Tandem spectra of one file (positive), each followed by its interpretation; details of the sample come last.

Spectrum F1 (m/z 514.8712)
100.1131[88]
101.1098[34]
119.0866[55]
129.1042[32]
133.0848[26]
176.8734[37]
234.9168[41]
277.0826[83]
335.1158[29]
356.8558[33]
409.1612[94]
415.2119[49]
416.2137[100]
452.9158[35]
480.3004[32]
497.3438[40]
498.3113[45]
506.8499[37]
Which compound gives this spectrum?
Fragments with one fitting formula: 119.0866 C9H11+, 100.1131 C6H14N+. No confident formula. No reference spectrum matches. tR 0.5 min.

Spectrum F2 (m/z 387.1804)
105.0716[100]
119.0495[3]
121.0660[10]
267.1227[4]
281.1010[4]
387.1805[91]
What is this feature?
Likely formula C22H26O6 ([M+H]+, ion C22H27O6+). tR 0.5 min.

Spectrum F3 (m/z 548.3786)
171.1019[9] [C9H15O3+]
239.1643[3]
257.1755[27] [C14H25O4+]
343.2481[14] [C19H35O5+]
427.2692[27]
513.3410[100] [C28H49O8+ (H2O + NH3 lost)]
531.3517[35] [C28H51O9+ (NH3 lost)]
548.3777[25] [C28H54NO9+ (precursor)]
Annotation?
Likely formula C28H50O9 ([M+NH4]+, ion C28H54NO9+). (p = 0.83). tR 0.5 min.

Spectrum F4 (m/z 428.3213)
57.0742[2]
59.0526[4]
89.0611[5]
101.0977[2]
133.0869[3] [C6H13O3+]
145.1246[5]
147.1022[3] [C7H15O3+]
159.1372[3] [C9H19O2+]
189.1517[3]
203.1658[3] [C11H23O3+]
207.1731[2]
225.1859[3] [C14H25O2+]
279.1882[2]
357.2742[2]
393.2957[3]
411.2962[49] [C20H43O8+ (NH3 lost)]
419.7977[4]
428.3209[100] [C20H46NO8+ (precursor)]
What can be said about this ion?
Ion formula probably C20H46NO8+. (p = 0.70). tR 0.5 min.
Candidates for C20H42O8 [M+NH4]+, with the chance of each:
- CCCCOCCOCCOCCOCCOCCOCCOCCOCC (0.52)
- something else (0.48)

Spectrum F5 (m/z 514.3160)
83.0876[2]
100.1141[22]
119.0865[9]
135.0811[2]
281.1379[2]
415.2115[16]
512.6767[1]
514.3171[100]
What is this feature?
Fragments with one fitting formula: 135.0811 C9H11O+, 119.0865 C9H11+. No confident formula. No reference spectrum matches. tR 0.6 min.

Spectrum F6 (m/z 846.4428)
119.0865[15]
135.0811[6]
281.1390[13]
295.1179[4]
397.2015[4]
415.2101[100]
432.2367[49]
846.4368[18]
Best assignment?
Fragments with one fitting formula: 135.0811 C9H11O+, 119.0865 C9H11+. No confident formula. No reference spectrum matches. tR 0.6 min.

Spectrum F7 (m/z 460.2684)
119.0864[34] [C9H11+]
135.0815[10] [C9H11O+]
281.1382[6] [C15H21O5+]
415.2118[49] [C24H31O6+ (C2H7N lost)]
443.2048[6]
460.2681[100] [C26H38NO6+ (precursor)]
Identity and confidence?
Ion formula probably C26H38NO6+. (p = 0.59). tR 0.6 min.

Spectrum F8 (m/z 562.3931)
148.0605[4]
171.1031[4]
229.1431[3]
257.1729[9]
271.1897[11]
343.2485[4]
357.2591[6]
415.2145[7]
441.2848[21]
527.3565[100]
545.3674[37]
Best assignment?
Losses from the precursor: NH3 to 545.3674, H2O + NH3 to 527.3565. No confident formula. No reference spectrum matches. tR 0.6 min.

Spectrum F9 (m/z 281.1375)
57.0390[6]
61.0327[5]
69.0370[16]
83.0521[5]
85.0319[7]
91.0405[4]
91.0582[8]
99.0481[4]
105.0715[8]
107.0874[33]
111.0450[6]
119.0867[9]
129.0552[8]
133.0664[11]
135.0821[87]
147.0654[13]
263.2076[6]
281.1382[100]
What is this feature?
Fragments with one fitting formula: 129.0552 C6H9O3+, 119.0867 C9H11+, 111.0450 C6H7O2+. No confident formula. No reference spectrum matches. tR 0.6 min.

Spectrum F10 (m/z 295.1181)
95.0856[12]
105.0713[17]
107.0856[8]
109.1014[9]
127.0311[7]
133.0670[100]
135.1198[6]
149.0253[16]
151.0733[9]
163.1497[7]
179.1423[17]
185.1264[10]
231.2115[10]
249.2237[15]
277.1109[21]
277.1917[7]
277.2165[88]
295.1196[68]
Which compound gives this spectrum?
Losses from the precursor: C6H10O5 to 133.0670. Fragments with one fitting formula: 109.1014 C8H13+, 107.0856 C8H11+, 95.0856 C7H11+. No confident formula. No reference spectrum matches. tR 0.6 min.

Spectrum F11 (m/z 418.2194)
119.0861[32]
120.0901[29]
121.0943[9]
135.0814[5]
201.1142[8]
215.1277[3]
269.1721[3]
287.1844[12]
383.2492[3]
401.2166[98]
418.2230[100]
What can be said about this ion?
Fragments with one fitting formula: 119.0861 C9H11+. Tentative formulas, best first: C18H32N3O8+, score 0.19. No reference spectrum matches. tR 0.6 min.

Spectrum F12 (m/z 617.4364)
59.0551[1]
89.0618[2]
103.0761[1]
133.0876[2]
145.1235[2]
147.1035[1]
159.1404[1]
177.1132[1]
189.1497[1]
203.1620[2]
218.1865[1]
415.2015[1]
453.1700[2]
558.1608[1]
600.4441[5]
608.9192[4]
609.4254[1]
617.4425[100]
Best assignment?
Fragments with one fitting formula: 145.1235 C8H17O2+, 103.0761 C5H11O2+. No confident formula. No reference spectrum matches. tR 0.6 min.

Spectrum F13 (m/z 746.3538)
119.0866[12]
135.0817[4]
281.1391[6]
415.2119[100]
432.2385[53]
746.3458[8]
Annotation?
Fragments with one fitting formula: 119.0866 C9H11+. Tentative formulas, best first: C42H52NO11+, score 0.26. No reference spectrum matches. tR 0.7 min.

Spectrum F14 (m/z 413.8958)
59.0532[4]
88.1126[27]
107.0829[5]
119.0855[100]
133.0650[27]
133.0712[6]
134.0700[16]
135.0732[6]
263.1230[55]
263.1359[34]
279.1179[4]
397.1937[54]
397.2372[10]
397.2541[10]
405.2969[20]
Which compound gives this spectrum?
Fragments with one fitting formula: 119.0855 C9H11+, 88.1126 C5H14N+. No confident formula. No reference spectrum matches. tR 0.7 min.

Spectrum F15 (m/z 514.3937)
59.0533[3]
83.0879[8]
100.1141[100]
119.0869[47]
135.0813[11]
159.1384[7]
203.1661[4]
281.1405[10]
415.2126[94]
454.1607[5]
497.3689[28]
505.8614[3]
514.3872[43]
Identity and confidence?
Losses from the precursor: NH3 to 497.3689. Fragments with one fitting formula: 135.0813 C9H11O+. No confident formula. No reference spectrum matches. tR 0.7 min.

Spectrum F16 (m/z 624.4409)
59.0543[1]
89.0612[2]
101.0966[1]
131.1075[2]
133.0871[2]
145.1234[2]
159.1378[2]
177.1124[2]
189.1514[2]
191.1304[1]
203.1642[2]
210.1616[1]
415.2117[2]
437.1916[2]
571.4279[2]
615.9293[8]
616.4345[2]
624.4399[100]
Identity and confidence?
Fragments with one fitting formula: 145.1234 C8H17O2+, 133.0871 C6H13O3+, 131.1075 C7H15O2+, 101.0966 C6H13O+. No confident formula. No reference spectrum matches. tR 0.7 min.

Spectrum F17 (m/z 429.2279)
119.0848[100] [C9H11+]
133.0625[9]
133.1012[93] [C10H13+]
159.1178[8] [C12H15+]
171.1030[16]
225.1869[8]
229.1436[28] [C12H21O4+]
257.1743[34] [C14H25O4+]
297.2007[17]
313.1216[32] [C22H17O2+]
315.2173[12]
345.2663[8]
369.1770[34]
369.2007[17]
411.2258[18]
411.3239[11]
412.2372[9]
412.3080[24]
Best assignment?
Ion formula probably C25H33O6+. This scan alone may not settle the call. (p = 0.69). tR 0.8 min.
Candidates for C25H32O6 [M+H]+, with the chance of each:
- Cc1ccc(C2OC3COC(c4ccc(C(C)C)cc4)OC3C(C(O)CO)O2)cc1C (0.07)
- Cc1ccc(C2OCC3OC(c4ccc(C(C)C)cc4)OC(C(O)CO)C3O2)cc1C (0.04)
- something else (0.89)

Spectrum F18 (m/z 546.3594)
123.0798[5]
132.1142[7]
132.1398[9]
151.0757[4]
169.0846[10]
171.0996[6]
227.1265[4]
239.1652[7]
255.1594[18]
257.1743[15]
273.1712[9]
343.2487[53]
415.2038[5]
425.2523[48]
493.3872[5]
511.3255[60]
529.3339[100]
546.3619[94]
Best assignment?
Losses from the precursor: NH3 to 529.3339, H2O + NH3 to 511.3255. Fragments with one fitting formula: 132.1142 C5H14N3O+. No confident formula. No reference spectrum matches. tR 0.8 min.

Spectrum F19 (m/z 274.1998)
55.0594[3]
69.0731[3]
97.1024[5] [C7H13+]
125.0975[8]
171.1021[14] [C9H15O3+]
239.1624[4]
257.1764[100] [C14H25O4+ (NH3 lost)]
274.2015[31] [C14H28NO4+ (precursor)]
Annotation?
Likely formula C14H24O4 ([M+NH4]+, ion C14H28NO4+). (p = 0.84). tR 0.8 min.
Candidates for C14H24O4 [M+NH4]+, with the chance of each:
- 1,7-dioxacyclohexadecane-8,16-dione, O=C1CCCCCCCC(=O)OCCCCCO1 (0.46)
- 3,3-dimethyl-1,5-dioxacyclotetradecane-6,14-dione, CC1(C)COC(=O)CCCCCCCC(=O)OC1 (0.21)
- 1,4-dioxacyclohexadecane-5,16-dione, O=C1CCCCCCCCCCC(=O)OCCO1 (0.04)
- 2,3-dimethyl-1,4-dioxacyclotetradecane-5,14-dione, CC1OC(=O)CCCCCCCCC(=O)OC1C (0.03)
- something else (0.26)

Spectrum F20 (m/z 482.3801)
145.1022[3]
279.2310[6] [C18H31O2+]
291.2375[4]
305.2476[4]
315.2358[6]
317.2498[3]
331.2657[4]
383.3304[8] [C27H43O+ (CH9NO4 lost)]
387.3294[10]
393.3162[5] [C28H41O+ (H11NO4 lost)]
401.3418[28] [C27H45O2+ (CH7NO3 lost)]
405.3409[4]
411.3259[43] [C28H43O2+ (H9NO3 lost)]
419.3527[11] [C27H47O3+ (CH5NO2 lost)]
429.3370[76] [C28H45O3+ (2 H2O + NH3 lost)]
447.3465[100] [C28H47O4+ (H2O + NH3 lost)]
465.3568[77] [C28H49O5+ (NH3 lost)]
482.3802[50] [C28H52NO5+ (precursor)]
Best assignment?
Likely formula C28H48O5 ([M+NH4]+, ion C28H52NO5+). (p = 0.84). tR 0.8 min.

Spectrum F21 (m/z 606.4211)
171.1034[5]
229.1452[4]
257.1765[7] [C14H25O4+]
315.2180[18] [C17H31O5+]
343.2493[7] [C19H35O5+]
427.2704[7]
485.3120[16]
513.3433[22] [C28H49O8+ (C3H11NO2 lost)]
571.3836[100] [C31H55O9+ (H2O + NH3 lost)]
589.3926[8] [C31H57O10+ (NH3 lost)]
606.4199[33] [C31H60NO10+ (precursor)]
What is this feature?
Likely formula C31H56O10 ([M+NH4]+, ion C31H60NO10+). (p = 0.74). tR 0.8 min.

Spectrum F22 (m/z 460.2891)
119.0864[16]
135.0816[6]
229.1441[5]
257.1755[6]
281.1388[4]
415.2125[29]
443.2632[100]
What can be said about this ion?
Losses from the precursor: NH3 to 443.2632. Tentative formulas, best first: C23H42NO8+, score 0.81. If right, neutral C23H38O8, [M+NH4]+. Assuming C23H42NO8+: fragments: 443.2632 C23H39O8+, 257.1755 C14H25O4+, 229.1441 C12H21O4+, 135.0816 C9H11O+, 119.0864 C9H11+. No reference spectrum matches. tR 0.8 min.

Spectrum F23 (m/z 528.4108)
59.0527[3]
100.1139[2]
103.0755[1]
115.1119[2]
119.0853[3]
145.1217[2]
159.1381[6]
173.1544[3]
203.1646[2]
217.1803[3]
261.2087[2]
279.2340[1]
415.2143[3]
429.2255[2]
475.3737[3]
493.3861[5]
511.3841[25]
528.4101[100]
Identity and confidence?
Losses from the precursor: NH3 to 511.3841. Fragments with one fitting formula: 173.1544 C10H21O2+, 119.0853 C9H11+. No confident formula. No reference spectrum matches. tR 0.8 min.

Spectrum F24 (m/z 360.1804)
105.0353[21]
163.0764[100] [C10H11O2+]
343.1565[20] [C20H23O5+ (NH3 lost)]
360.1838[6] [C20H26NO5+ (precursor)]
Best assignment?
[M+NH4]+ of C20H22O5; a weak lead is Di(propylene glycol) dibenzoate, CC(COCC(C)OC(=O)c1ccccc1)OC(=O)c1ccccc1 or something close to it. (p = 0.58). tR 0.9 min.
Candidates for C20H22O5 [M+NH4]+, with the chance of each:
- Di(propylene glycol) dibenzoate, CC(COCC(C)OC(=O)c1ccccc1)OC(=O)c1ccccc1 (0.40)
- 3-(3-benzoyloxypropoxy)propyl benzoate, O=C(OCCCOCCCOC(=O)c1ccccc1)c1ccccc1 (0.08)
- 2-(2-benzoyloxypropoxy)propyl benzoate, CC(COC(=O)c1ccccc1)OCC(C)OC(=O)c1ccccc1 (0.04)
- 2-(1-benzoyloxypropan-2-yloxy)propyl benzoate, CC(COC(=O)c1ccccc1)OC(C)COC(=O)c1ccccc1 (0.03)
- something else (0.45)

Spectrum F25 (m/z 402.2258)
133.0659[100] [C9H9O+]
171.1170[5] [C13H15+]
235.1323[4]
251.1285[69] [C14H19O4+]
385.2019[23] [C23H29O5+ (NH3 lost)]
402.2262[8] [C23H32NO5+ (precursor)]
Best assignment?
Ion formula probably C23H32NO5+. (p = 0.67). tR 0.9 min.

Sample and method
Source: Homo sapiens
Sample metadata: material: postmortem serum; clinical group: Sudden Infant Death Syndrome; method: positive mode
Title: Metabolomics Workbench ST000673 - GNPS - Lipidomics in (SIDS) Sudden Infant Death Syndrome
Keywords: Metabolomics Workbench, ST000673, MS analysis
